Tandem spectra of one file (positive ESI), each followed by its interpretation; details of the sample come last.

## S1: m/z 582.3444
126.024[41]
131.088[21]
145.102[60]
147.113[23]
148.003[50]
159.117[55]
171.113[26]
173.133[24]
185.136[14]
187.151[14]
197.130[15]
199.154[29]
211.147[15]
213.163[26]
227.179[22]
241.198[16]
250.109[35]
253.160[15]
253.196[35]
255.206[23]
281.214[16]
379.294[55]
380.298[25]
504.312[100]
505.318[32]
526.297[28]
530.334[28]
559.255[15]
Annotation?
Ion formula probably C29H53NNaO7S+. This ion alone may not settle the call. Confidence 0.74. It comes off at 5.3 min.
Fragment ions: m/z 241.198 C15H29S+; m/z 227.179 C17H23+; m/z 187.151 C11H23S+; m/z 185.136 C11H21S+; m/z 173.133 C13H17+; m/z 159.117 C12H15+; m/z 145.102 C11H13+; m/z 131.088 C7H15S+

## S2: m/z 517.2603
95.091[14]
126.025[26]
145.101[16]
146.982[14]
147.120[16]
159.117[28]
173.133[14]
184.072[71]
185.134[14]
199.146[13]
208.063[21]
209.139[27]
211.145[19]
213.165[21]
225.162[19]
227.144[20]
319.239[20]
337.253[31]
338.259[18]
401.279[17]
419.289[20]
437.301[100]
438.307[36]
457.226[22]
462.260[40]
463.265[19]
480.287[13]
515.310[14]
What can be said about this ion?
Small ions: 159.117 C12H15+, 145.101 C11H13+. No confident formula. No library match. It comes off at 5.6 min.

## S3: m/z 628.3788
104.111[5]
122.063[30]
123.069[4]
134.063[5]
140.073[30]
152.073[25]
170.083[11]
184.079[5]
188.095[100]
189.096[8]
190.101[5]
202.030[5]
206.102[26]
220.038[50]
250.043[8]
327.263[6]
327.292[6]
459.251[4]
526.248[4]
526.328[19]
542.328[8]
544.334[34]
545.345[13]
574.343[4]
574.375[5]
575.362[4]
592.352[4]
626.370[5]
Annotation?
Ion formula probably C29H59NO11P+. This ion alone may not settle the call. Confidence 0.74. It comes off at 6.0 min.
Fragment ions: m/z 574.375 C26H57NO10P+ loss of C3H2O; m/z 545.345 C25H54O10P+ loss of C4H5NO; m/z 544.334 C28H51NO7P+ loss of CH8O4; m/z 526.328 C28H49NO6P+; m/z 206.102 C8H16NO5+

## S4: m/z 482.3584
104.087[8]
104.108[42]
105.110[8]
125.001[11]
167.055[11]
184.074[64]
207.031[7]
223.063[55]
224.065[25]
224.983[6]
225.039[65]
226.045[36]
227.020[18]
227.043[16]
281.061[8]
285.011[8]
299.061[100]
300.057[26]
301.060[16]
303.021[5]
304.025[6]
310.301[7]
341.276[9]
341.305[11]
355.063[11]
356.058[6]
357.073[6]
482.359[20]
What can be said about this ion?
The ion is C24H53NO6P+. This scan alone may not settle the call. It comes off at 7.1 min.

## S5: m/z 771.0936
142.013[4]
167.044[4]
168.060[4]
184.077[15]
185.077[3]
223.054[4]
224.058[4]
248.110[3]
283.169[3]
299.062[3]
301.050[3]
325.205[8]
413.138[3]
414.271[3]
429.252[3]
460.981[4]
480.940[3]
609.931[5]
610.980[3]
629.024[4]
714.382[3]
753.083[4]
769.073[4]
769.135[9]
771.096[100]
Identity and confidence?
Losses from the precursor: H2O to 753.083. Small ions: 142.013 C5H4NO4+. No confident formula. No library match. It comes off at 7.4 min.

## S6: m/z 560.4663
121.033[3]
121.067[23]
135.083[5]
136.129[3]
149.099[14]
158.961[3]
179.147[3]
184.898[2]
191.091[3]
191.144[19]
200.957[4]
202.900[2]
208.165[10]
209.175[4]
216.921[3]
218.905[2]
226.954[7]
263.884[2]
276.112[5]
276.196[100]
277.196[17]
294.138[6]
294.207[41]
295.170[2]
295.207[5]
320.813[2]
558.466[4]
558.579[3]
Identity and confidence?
C35H62NO4+; most likely C35H61NO4 as [M+H]+. No structure assigned. This ion alone may not settle the call. Confidence 0.87. It comes off at 9.0 min.
Fragment ions: m/z 295.207 C21H27O+; m/z 294.207 C17H28NO3+; m/z 276.196 C17H26NO2+; m/z 191.144 C13H19O+

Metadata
Source given for the study: animalia
Acquired on: maXis
Preparation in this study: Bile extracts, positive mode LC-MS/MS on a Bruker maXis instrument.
Method: positive mode LC-MS/MS, maXis
Material: bile
Study: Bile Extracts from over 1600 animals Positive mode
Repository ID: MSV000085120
